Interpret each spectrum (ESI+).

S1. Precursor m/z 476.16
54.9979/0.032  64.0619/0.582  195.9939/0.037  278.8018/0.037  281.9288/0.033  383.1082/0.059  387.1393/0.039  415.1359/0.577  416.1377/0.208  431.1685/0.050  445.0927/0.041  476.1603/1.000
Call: Tentative composition C22H28NaO10+. The selected precursor is its M+1 isotope peak. Elutes at 196 s.

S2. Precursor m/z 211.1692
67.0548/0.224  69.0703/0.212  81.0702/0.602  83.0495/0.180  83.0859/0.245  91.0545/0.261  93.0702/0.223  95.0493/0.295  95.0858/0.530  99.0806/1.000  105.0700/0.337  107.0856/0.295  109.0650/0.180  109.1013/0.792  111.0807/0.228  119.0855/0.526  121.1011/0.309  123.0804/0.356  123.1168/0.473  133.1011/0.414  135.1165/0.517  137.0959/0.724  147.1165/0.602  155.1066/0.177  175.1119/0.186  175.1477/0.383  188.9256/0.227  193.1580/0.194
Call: Fragments with one fitting formula: 155.1066 C9H15O2+, 123.1168 C9H15+, 123.0804 C8H11O+, 111.0807 C7H11O+, 109.1013 C8H13+, 109.0650 C7H9O+, 107.0856 C8H11+, 99.0806 C6H11O+, 95.0858 C7H11+, 95.0493 C6H7O+, 93.0702 C7H9+, 83.0859 C6H11+, 83.0495 C5H7O+, 81.0702 C6H9+, 69.0703 C5H9+, 67.0548 C5H7+. Elutes at 191 s.

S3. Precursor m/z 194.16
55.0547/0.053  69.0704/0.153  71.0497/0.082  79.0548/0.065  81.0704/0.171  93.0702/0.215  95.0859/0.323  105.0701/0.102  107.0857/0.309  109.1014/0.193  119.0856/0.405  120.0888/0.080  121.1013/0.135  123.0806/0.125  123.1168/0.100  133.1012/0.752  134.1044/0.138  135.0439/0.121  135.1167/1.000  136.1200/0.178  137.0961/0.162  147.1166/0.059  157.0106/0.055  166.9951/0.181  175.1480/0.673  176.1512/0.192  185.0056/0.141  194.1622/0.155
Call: Unknown. Elutes at 186 s.

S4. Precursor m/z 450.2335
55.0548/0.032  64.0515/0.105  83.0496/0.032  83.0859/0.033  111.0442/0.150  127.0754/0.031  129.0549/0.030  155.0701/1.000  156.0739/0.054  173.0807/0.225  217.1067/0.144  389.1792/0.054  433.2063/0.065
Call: Fragments with one fitting formula: 155.0701 C8H11O3+, 111.0442 C6H7O2+. Elutes at 209 s.

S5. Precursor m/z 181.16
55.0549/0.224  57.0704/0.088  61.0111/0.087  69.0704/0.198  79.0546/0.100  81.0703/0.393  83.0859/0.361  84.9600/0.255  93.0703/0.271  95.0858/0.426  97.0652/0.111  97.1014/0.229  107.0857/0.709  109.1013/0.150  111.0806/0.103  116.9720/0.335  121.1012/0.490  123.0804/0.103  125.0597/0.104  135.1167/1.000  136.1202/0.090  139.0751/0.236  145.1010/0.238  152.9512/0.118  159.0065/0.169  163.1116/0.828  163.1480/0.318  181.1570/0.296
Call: Fragments with one fitting formula: 163.1480 C12H19+, 135.1167 C10H15+, 123.0804 C8H11O+, 111.0806 C7H11O+, 109.1013 C8H13+, 107.0857 C8H11+, 97.1014 C7H13+, 97.0652 C6H9O+, 95.0858 C7H11+, 93.0703 C7H9+, 83.0859 C6H11+, 81.0703 C6H9+, 79.0546 C6H7+, 69.0704 C5H9+, 57.0704 C4H9+. Elutes at 229 s.

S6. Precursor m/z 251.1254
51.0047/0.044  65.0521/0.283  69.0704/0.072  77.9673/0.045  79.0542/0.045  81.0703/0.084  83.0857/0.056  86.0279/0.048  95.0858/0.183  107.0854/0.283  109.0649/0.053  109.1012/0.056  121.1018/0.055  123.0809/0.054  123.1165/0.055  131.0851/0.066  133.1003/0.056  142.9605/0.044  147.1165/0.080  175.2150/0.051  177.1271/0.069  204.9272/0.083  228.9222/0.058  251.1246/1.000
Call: Fragments with one fitting formula: 123.0809 C8H11O+, 109.1012 C8H13+, 109.0649 C7H9O+, 107.0854 C8H11+, 95.0858 C7H11+, 83.0857 C6H11+, 81.0703 C6H9+, 79.0542 C6H7+, 69.0704 C5H9+. Elutes at 190 s.

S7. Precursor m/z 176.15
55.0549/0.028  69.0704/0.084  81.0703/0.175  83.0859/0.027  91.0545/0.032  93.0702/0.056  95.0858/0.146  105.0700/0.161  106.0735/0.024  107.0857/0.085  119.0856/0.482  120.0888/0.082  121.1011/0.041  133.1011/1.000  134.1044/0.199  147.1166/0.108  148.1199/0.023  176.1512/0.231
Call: Unknown. Elutes at 186 s.

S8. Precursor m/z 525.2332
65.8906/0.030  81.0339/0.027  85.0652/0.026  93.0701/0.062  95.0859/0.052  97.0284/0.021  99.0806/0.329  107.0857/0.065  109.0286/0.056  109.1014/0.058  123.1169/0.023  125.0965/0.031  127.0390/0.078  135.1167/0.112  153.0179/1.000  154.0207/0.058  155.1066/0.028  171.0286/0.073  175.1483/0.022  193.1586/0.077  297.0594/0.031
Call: Fragments with one fitting formula: 135.1167 C10H15+, 127.0390 C6H7O3+, 109.1014 C8H13+, 109.0286 C6H5O2+, 107.0857 C8H11+, 99.0806 C6H11O+, 95.0859 C7H11+, 93.0701 C7H9+. Elutes at 184 s.

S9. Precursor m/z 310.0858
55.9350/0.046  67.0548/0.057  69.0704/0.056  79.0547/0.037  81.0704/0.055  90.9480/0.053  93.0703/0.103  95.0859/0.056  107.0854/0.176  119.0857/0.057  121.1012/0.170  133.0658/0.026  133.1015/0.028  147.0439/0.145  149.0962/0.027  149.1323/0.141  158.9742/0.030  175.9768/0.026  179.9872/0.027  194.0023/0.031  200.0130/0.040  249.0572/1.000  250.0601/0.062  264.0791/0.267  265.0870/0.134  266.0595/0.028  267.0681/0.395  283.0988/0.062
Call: Fragments with one fitting formula: 119.0857 C9H11+, 107.0854 C8H11+, 95.0859 C7H11+, 93.0703 C7H9+, 81.0704 C6H9+, 69.0704 C5H9+, 67.0548 C5H7+. Elutes at 186 s.

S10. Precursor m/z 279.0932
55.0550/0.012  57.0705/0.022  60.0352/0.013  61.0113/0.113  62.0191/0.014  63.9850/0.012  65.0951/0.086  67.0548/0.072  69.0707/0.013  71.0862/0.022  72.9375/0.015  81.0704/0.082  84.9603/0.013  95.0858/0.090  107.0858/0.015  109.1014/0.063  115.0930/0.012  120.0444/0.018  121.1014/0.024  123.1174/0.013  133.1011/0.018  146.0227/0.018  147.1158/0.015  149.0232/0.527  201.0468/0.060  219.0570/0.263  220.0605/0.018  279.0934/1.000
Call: Fragments with one fitting formula: 67.0548 C5H7+. Elutes at 241 s.

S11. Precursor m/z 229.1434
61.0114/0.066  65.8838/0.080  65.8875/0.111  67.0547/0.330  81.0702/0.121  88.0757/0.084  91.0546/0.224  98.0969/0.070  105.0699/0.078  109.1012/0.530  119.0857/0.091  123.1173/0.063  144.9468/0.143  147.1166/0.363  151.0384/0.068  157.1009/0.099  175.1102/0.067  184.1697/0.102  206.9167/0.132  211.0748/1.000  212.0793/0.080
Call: Fragments with one fitting formula: 123.1173 C9H15+, 109.1012 C8H13+, 98.0969 C6H12N+, 81.0702 C6H9+, 67.0547 C5H7+. Elutes at 190 s.

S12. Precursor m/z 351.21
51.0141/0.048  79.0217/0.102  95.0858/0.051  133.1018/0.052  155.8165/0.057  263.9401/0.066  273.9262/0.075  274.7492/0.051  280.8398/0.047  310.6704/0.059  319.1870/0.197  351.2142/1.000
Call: Fragments with one fitting formula: 133.1018 C10H13+, 95.0858 C7H11+. Elutes at 219 s.

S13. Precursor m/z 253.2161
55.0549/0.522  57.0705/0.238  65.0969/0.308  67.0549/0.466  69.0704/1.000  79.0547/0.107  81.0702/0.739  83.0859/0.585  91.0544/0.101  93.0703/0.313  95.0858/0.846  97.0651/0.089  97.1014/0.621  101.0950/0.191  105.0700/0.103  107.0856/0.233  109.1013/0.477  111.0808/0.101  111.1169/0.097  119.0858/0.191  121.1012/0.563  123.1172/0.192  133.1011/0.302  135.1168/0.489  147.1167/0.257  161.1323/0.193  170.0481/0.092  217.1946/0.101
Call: Fragments with one fitting formula: 135.1168 C10H15+, 123.1172 C9H15+, 111.1169 C8H15+, 111.0808 C7H11O+, 109.1013 C8H13+, 107.0856 C8H11+, 97.1014 C7H13+, 97.0651 C6H9O+, 95.0858 C7H11+, 93.0703 C7H9+, 83.0859 C6H11+, 81.0702 C6H9+, 79.0547 C6H7+, 69.0704 C5H9+. Elutes at 220 s.

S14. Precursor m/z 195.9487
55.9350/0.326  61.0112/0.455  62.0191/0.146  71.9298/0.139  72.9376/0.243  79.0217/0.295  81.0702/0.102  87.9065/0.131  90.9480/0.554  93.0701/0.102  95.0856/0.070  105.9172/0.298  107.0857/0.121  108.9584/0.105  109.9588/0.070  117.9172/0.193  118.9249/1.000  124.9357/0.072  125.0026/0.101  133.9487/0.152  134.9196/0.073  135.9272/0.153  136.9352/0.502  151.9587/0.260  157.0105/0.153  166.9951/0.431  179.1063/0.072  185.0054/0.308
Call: Likely inorganic or metal-containing ion. Estimated probability 0.80. Elutes at 239 s.

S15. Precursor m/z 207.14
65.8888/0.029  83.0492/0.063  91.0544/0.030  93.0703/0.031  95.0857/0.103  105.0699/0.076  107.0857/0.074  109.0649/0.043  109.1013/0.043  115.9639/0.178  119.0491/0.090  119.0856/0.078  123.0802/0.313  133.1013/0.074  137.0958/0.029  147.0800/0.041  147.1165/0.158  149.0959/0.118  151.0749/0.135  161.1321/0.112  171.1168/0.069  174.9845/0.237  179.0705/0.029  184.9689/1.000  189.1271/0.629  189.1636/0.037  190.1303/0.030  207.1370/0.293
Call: Fragments with one fitting formula: 133.1013 C10H13+, 119.0856 C9H11+, 107.0857 C8H11+, 105.0699 C8H9+, 95.0857 C7H11+, 83.0492 C5H7O+. Elutes at 183 s.

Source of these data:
Organism or sample type: Euphorbiaceae
MS platform: Q-Exactive Plus
Preparation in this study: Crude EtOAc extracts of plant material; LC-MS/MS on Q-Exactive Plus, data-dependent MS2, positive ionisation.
Extract: ethyl acetate
Method: Q-Exactive Plus, ddMS2, positive mode
Setting: New Caledonia
Material: plant crude extract
Project: New Caledonian Euphorbiaceae part2
